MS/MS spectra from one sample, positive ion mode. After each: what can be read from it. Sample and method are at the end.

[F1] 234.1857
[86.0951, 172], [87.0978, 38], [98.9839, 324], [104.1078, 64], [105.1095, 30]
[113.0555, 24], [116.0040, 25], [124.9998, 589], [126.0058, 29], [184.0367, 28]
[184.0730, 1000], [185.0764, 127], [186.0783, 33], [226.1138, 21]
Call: Small ions: 104.1078 C5H14NO+, 86.0951 C5H12N+. Formula: undetermined. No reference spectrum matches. It comes off at 240 s.

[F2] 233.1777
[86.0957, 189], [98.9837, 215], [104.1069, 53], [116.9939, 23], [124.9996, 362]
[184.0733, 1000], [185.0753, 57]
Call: Small ions: 86.0957 C5H12N+. Formula: undetermined. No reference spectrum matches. It comes off at 230 s.

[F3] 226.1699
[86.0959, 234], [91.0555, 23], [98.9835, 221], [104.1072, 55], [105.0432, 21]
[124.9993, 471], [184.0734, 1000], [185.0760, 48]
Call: Small ions: 104.1072 C5H14NO+. Formula: undetermined. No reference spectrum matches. It comes off at 220 s.

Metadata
MS platform: Maxis II HD
Preparation in this study: Commercial lipid standards diluted in solvent, 5 uL injected, positive ion mode on a Maxis II HD qTOF.
Study design: Commercial lipid standards and lipid mixtures (sphingolipids, gangliosides, ceramides, fatty acid methyl esters) were analysed by qTOF mass spectrometry to build a reference spectral library. There is no biological comparison.
Method: positive mode, Maxis II HD qTOF
Run type: standard
Title: Lipid standards and lipid mixtures
MassIVE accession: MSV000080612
